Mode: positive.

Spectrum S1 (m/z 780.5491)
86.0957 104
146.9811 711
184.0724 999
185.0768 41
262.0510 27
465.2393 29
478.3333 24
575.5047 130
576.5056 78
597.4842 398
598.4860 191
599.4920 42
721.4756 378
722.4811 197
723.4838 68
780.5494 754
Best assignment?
Ion formula probably C42H80NNaO8P+. Likely class: Glycerophospholipids. (p = 0.62). Retention 466 s.
Peak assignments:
86.0957 = C5H12N+
146.9811 = C2H5NaO4P+
721.4756 = C39H71NaO8P+ (loss of C3H9N)
722.4811 = C39H72NaO8P+•
780.5494 = C42H80NNaO8P+ precursor

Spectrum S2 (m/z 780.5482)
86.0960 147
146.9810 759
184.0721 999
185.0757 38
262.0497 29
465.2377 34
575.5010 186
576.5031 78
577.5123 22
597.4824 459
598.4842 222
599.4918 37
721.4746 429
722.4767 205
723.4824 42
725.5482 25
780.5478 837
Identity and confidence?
Ion formula probably C42H80NNaO8P+. Likely class: Glycerophospholipids. (p = 0.62). Retention 467 s.
Peak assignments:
86.0960 = C5H12N+
146.9810 = C2H5NaO4P+
721.4746 = C39H71NaO8P+ (loss of C3H9N)
780.5478 = C42H80NNaO8P+ precursor

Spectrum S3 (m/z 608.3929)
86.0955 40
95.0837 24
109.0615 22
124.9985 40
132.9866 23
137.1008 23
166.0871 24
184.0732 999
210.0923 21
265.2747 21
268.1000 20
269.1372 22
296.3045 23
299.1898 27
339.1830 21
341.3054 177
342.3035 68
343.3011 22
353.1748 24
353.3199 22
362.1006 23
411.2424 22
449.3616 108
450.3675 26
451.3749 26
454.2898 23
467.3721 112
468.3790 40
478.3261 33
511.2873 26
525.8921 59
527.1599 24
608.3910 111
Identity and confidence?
Ion formula C30H59NO9P+; adduct and structure open. Likely class: Glycerophospholipids. This scan alone may not settle the call. (p = 0.93). Retention 471 s.
Peak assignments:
86.0955 = C5H12N+
184.0732 = C5H15NO4P+
341.3054 = C21H41O3+
449.3616 = C28H49O4+
467.3721 = C28H51O5+
608.3910 = C30H59NO9P+ precursor

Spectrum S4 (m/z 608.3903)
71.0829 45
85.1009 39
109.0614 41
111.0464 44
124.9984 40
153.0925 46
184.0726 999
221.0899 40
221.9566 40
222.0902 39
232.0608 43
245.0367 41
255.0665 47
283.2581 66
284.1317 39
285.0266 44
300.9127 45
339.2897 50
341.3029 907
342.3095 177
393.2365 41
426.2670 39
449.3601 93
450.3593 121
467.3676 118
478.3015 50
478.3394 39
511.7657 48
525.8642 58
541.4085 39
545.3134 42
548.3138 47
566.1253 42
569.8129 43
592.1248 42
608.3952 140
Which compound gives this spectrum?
Ion formula probably C30H59NO9P+. (p = 0.66). Retention 473 s.
Peak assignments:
184.0726 = C5H15NO4P+
232.0608 = C12H10NO4+
339.2897 = C21H39O3+
341.3029 = C21H41O3+
393.2365 = C19H38O6P+
449.3601 = C28H49O4+
467.3676 = C28H51O5+
608.3952 = C30H59NO9P+ precursor

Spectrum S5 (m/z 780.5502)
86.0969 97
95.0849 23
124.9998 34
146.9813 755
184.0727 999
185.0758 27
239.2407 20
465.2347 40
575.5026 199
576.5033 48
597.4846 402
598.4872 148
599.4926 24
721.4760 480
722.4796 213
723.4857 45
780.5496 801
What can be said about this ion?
Ion formula probably C42H80NNaO8P+. (p = 0.62). Retention 482 s.
Peak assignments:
86.0969 = C5H12N+
146.9813 = C2H5NaO4P+
721.4760 = C39H71NaO8P+ (loss of C3H9N)
780.5496 = C42H80NNaO8P+ precursor

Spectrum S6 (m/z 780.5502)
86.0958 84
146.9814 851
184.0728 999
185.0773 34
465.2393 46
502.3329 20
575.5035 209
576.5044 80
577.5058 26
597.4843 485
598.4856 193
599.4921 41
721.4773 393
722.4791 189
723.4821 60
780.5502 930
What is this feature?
Ion formula probably C42H80NNaO8P+. (p = 0.62). Retention 484 s.
Peak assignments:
86.0958 = C5H12N+
146.9814 = C2H5NaO4P+
721.4773 = C39H71NaO8P+ (loss of C3H9N)

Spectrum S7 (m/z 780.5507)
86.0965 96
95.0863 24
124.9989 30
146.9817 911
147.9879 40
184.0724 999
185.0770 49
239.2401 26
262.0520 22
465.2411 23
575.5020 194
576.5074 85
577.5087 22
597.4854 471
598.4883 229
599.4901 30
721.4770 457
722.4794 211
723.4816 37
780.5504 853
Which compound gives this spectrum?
Ion formula probably C42H80NNaO8P+. (p = 0.62). Retention 485 s.
Peak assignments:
86.0965 = C5H12N+
146.9817 = C2H5NaO4P+
721.4770 = C39H71NaO8P+ (loss of C3H9N)
780.5504 = C42H80NNaO8P+ precursor

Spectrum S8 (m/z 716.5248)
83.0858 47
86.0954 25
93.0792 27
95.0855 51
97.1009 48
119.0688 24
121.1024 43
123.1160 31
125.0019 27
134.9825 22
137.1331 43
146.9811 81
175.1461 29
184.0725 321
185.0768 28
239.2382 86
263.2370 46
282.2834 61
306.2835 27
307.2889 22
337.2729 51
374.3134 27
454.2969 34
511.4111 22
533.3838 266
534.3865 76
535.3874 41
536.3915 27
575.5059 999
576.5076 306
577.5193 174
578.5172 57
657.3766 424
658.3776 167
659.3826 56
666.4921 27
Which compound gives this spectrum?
Ion formula C39H75NO8P+; adduct and structure open. This scan alone may not settle the call. Retention 489 s.

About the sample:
Acquired on: impact
Run details: medium: ASMDM artificial sputum medium; run type: medium control; setting: static 24-well plate, 37 C; time: 72 h
Dataset: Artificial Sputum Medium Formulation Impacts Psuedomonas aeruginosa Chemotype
